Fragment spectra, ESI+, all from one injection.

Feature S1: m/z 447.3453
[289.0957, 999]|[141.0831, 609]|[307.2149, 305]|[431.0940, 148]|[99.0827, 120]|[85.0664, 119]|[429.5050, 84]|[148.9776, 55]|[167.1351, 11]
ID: Tentative composition C28H47O4+. A better scan would help confirm this. Some main peaks are unassigned, so the spectrum may be mixed. RT = 57.8 min

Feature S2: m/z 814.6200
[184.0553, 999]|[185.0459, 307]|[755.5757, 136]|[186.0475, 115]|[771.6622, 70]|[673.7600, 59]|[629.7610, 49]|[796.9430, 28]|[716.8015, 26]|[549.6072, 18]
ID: Tentative composition C46H87NO8P+. The selected precursor is its M+2 isotope peak. RT = 58.1 min

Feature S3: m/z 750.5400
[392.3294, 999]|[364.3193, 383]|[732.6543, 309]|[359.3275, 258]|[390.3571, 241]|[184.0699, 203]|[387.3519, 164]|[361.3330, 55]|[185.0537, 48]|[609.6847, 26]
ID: Tentative composition C43H77NO7P+. RT = 58.2 min.
Peaks:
  359.3275 = C25H43O+
  364.3193 = C23H42NO2+
  390.3571 = C22H48NO4+

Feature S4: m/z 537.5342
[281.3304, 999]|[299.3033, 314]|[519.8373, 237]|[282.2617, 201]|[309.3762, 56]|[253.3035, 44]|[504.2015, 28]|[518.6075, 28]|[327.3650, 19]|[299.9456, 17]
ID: Ion formula C34H69N2O2+; adduct and structure open. A better scan would help confirm this. Some main peaks are unassigned, so the spectrum may be mixed. RT = 58.4 min

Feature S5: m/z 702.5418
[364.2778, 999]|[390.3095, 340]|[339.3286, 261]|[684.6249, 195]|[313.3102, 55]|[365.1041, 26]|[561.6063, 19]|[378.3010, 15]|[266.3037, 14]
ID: Tentative composition C39H77NO7P+. A better scan would help confirm this. RT = 58.6 min.
Peaks:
  313.3102 = C20H41O2+
  339.3286 = C22H43O2+
  390.3095 = C21H45NO3P+

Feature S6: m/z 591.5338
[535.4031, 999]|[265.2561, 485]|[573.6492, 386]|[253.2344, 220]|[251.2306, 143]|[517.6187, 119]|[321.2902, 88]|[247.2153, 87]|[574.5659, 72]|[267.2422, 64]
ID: Tentative composition C38H71O4+. RT = 58.7 min

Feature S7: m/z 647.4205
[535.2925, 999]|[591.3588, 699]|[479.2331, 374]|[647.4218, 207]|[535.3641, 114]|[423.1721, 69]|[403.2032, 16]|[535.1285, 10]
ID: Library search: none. Candidate ion formulas, none certain: C41H60O4P+ (97% of fragment height). Precursor loses C4H8 to 591.3588. RT = 58.7 min

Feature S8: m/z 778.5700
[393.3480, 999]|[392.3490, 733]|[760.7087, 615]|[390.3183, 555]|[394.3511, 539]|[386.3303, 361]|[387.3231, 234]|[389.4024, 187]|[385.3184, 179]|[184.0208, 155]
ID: Ion formula C45H81NO7P+; adduct and structure open. A better scan would help confirm this. RT = 58.8 min.
Peaks:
  387.3231 = C26H43O2+
  392.3490 = C25H46NO2+

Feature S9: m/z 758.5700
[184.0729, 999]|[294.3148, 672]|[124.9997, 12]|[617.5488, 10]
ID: C42H81NO8P+; most likely C42H80NO8P as [M+H]+. No structure assigned. Class: Glycerophospholipids. RT = 58.9 min.
Peaks:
  184.0729 = C5H15NO4P+
  294.3148 = C20H40N+

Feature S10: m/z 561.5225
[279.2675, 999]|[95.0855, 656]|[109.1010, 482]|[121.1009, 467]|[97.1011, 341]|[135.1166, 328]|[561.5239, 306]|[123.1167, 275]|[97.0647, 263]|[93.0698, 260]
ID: C37H69O3+; most likely C37H68O3 as [M+H]+. No structure assigned. RT = 59.0 min.
Peaks:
  93.0698 = C7H9+
  95.0855 = C7H11+
  97.0647 = C6H9O+
  97.1011 = C7H13+
  109.1010 = C8H13+
  121.1009 = C9H13+
  123.1167 = C9H15+
  135.1166 = C10H15+
  279.2675 = C19H35O+
  561.5239 = C37H69O3+ precursor

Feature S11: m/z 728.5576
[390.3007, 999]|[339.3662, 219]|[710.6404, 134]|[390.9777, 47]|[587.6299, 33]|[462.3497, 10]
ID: C41H79NO7P+; most likely C41H78NO7P as [M+H]+. No structure assigned. A better scan would help confirm this. RT = 59.1 min.
Peaks:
  390.3007 = C24H40NO3+

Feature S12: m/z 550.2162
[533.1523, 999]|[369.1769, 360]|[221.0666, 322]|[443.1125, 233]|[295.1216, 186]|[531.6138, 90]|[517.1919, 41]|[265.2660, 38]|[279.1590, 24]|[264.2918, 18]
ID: Reads as siloxane background ion. A better scan would help confirm this. RT = 59.5 min

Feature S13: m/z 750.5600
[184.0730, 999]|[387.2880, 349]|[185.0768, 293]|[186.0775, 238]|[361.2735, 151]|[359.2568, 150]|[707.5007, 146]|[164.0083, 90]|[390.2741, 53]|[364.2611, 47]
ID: Tentative composition C40H81NO9P+. Another ion of the same compound would help confirm this. RT = 59.6 min.
Peaks:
  184.0730 = C5H15NO4P+
  359.2568 = C23H35O3+
  361.2735 = C23H37O3+
  387.2880 = C25H39O3+
  390.2741 = C20H41NO4P+

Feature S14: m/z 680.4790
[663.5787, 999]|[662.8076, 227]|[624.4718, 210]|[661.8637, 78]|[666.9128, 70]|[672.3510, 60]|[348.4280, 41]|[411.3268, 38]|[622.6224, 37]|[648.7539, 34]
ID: Ion formula C42H67NO4P+; adduct and structure open. Another ion of the same compound would help confirm this. Some main peaks are unassigned, so the spectrum may be mixed. RT = 59.6 min

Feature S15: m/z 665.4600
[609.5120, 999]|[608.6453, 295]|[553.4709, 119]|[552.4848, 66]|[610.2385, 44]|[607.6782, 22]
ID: Ion formula C42H64O4P+; adduct and structure open. The selected precursor is its M+2 isotope peak. RT = 59.6 min

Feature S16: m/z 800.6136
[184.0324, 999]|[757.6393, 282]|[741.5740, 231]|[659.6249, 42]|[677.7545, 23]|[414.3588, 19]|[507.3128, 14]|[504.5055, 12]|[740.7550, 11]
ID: Likely the lipid PE 40:2 (C45H86NO8P, [M+H]+). RT = 59.6 min.
Peaks:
  741.5740 = C43H82O7P+ (C2H5NO lost)

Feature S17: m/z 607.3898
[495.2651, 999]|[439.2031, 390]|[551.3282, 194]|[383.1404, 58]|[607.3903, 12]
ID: C38H56O4P+; most likely C38H55O4P as [M+H]+. No structure assigned. RT = 59.6 min.
Candidates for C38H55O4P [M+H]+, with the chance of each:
  CC(C)(C)c1ccc(OP(=O)(Oc2ccc(C(C)(C)C)cc2C(C)(C)C)Oc2ccc(C(C)(C)C)cc2C(C)(C)C)cc1 (in silico) (0.16)
  (2-tert-butylphenyl) bis(2,4-ditert-butylphenyl) phosphate, CC(C)(C)c1ccc(OP(=O)(Oc2ccccc2C(C)(C)C)Oc2ccc(C(C)(C)C)cc2C(C)(C)C)c(C(C)(C)C)c1 (0.04)
  not listed (0.80)
Peaks:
  383.1404 = C22H24O4P+
  439.2031 = C26H32O4P+
  495.2651 = C30H40O4P+
  551.3282 = C34H48O4P+ (C4H8 lost)
  607.3903 = C38H56O4P+ precursor

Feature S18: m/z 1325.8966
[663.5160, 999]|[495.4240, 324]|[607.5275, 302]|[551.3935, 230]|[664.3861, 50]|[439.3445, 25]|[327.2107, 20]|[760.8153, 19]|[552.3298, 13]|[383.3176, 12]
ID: Tentative composition C84H127O8P2+. Another ion of the same compound would help confirm this. Some main peaks are unassigned, so the spectrum may be mixed. RT = 59.7 min

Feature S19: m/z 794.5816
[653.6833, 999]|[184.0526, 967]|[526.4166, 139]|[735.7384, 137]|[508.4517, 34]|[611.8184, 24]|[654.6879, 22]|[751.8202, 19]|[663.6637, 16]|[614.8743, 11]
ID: Tentative composition C44H86KNO6P+. Another ion of the same compound would help confirm this. Some main peaks are unassigned, so the spectrum may be mixed. RT = 59.7 min

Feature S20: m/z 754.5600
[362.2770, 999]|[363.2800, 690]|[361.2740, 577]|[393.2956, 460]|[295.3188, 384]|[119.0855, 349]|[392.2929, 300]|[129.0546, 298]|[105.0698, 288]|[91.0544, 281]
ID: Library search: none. Formula: undetermined. Small ions: 91.0544 C7H7+. Often a marker: 91.0544 (benzyl or tropylium); isomers are possible. RT = 59.7 min

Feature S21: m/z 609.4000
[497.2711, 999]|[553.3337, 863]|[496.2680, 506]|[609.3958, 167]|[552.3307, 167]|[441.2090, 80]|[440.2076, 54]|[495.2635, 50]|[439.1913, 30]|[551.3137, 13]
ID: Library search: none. Candidate ion formulas, none certain: C34H57O9+ (93% of fragment height). RT = 59.8 min

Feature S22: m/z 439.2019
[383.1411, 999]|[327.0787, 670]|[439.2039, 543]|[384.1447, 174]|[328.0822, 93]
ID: C26H32O4P+; most likely C26H31O4P as [M+H]+. No structure assigned. RT = 59.8 min.
Candidates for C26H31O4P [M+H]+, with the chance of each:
  bis(4-tert-butylphenyl) phenyl phosphate, CC(C)(C)c1ccc(OP(=O)(Oc2ccccc2)Oc2ccc(C(C)(C)C)cc2)cc1 (0.30)
  bis(2-tert-butylphenyl) phenyl phosphate, CC(C)(C)c1ccccc1OP(=O)(Oc1ccccc1)Oc1ccccc1C(C)(C)C (0.12)
  (2,4-ditert-butylphenyl) diphenyl phosphate, CC(C)(C)c1ccc(OP(=O)(Oc2ccccc2)Oc2ccccc2)c(C(C)(C)C)c1 (0.03)
  not listed (0.55)
Peaks:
  327.0787 = C18H16O4P+
  383.1411 = C22H24O4P+ (C4H8 lost)
  439.2039 = C26H32O4P+ precursor

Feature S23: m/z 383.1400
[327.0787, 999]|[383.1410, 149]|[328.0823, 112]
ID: C22H24O4P+; most likely C22H23O4P as [M+H]+. No structure assigned. A better scan would help confirm this. RT = 59.9 min.
Candidates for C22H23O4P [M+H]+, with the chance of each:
  (2-tert-butylphenyl) diphenyl phosphate, CC(C)(C)c1ccccc1OP(=O)(Oc1ccccc1)Oc1ccccc1 (0.28)
  (4-tert-butylphenyl) diphenyl phosphate, CC(C)(C)c1ccc(OP(=O)(Oc2ccccc2)Oc2ccccc2)cc1 (0.20)
  not listed (0.52)
Peaks:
  327.0787 = C18H16O4P+ (C4H8 lost)
  383.1410 = C22H24O4P+ precursor

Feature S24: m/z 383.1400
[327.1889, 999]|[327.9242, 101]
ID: Ion formula C22H24O4P+; adduct and structure open. A better scan would help confirm this. Some main peaks are unassigned, so the spectrum may be mixed. RT = 59.9 min

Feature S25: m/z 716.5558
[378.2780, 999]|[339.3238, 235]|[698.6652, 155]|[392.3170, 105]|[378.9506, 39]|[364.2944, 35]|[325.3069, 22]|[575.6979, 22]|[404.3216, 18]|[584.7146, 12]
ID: C40H79NO7P+; most likely C40H78NO7P as [M+H]+. No structure assigned. Class: Glycerophospholipids. A better scan would help confirm this. RT = 60.3 min.
Peaks:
  339.3238 = C22H43O2+
  392.3170 = C24H42NO3+

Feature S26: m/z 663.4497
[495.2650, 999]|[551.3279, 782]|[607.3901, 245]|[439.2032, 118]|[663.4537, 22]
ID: Likely Tris(2,4-di-tert-butylphenyl)phosphate, CC(C)(C)c1ccc(OP(=O)(Oc2ccc(C(C)(C)C)cc2C(C)(C)C)Oc2ccc(C(C)(C)C)cc2C(C)(C)C)c(C(C)(C)C)c1 (C42H63O4P, [M+H]+). A better scan would help confirm this. RT = 60.5 min.
Candidates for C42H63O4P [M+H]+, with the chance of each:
  Tris(2,4-di-tert-butylphenyl)phosphate, CC(C)(C)c1ccc(OP(=O)(Oc2ccc(C(C)(C)C)cc2C(C)(C)C)Oc2ccc(C(C)(C)C)cc2C(C)(C)C)c(C(C)(C)C)c1 (0.74)
  tris(3,5-ditert-butylphenyl) phosphate, CC(C)(C)c1cc(OP(=O)(Oc2cc(C(C)(C)C)cc(C(C)(C)C)c2)Oc2cc(C(C)(C)C)cc(C(C)(C)C)c2)cc(C(C)(C)C)c1 (0.04)
  not listed (0.22)
Peaks:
  439.2032 = C26H32O4P+
  495.2650 = C30H40O4P+
  551.3279 = C34H48O4P+
  607.3901 = C38H56O4P+ (C4H8 lost)
  663.4537 = C42H64O4P+ precursor

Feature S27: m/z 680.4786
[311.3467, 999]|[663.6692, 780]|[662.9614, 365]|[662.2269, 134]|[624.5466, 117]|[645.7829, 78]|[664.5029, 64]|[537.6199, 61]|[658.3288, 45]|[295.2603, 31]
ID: Tentative composition C42H67NO4P+. Another ion of the same compound would help confirm this. Some main peaks are unassigned, so the spectrum may be mixed. RT = 60.7 min

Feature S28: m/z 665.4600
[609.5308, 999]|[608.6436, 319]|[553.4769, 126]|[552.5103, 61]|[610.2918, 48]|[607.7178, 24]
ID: Tentative composition C42H64O4P+. The selected precursor is its M+2 isotope peak. RT = 60.7 min

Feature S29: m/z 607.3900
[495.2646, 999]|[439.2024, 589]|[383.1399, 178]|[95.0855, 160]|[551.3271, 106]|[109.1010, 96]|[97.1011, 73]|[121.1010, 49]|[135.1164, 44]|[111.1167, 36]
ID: C38H56O4P+; most likely C38H55O4P as [M+H]+. No structure assigned. RT = 60.7 min.
Candidates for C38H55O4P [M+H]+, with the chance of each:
  CC(C)(C)c1ccc(OP(=O)(Oc2ccc(C(C)(C)C)cc2C(C)(C)C)Oc2ccc(C(C)(C)C)cc2C(C)(C)C)cc1 (in silico) (0.16)
  (2-tert-butylphenyl) bis(2,4-ditert-butylphenyl) phosphate, CC(C)(C)c1ccc(OP(=O)(Oc2ccccc2C(C)(C)C)Oc2ccc(C(C)(C)C)cc2C(C)(C)C)c(C(C)(C)C)c1 (0.04)
  not listed (0.80)
Peaks:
  95.0855 = C7H11+
  97.1011 = C7H13+
  109.1010 = C8H13+
  121.1010 = C9H13+
  135.1164 = C10H15+
  383.1399 = C22H24O4P+
  439.2024 = C26H32O4P+
  495.2646 = C30H40O4P+
  551.3271 = C34H48O4P+ (C4H8 lost)

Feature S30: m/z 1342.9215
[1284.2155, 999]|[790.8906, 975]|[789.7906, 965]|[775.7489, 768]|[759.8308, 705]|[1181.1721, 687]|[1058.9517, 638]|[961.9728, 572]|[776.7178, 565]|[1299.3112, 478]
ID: Tentative composition C84H130NO8P2+. Another ion of the same compound would help confirm this. Some main peaks are unassigned, so the spectrum may be mixed. RT = 60.7 min

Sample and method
Species: Homo sapiens
MS platform: LTQ Orbitrap Velos
Method: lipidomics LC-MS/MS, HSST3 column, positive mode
Time: 24 h
Material: primary lung fibroblasts
Treatment: icMERS-CoV infection
Data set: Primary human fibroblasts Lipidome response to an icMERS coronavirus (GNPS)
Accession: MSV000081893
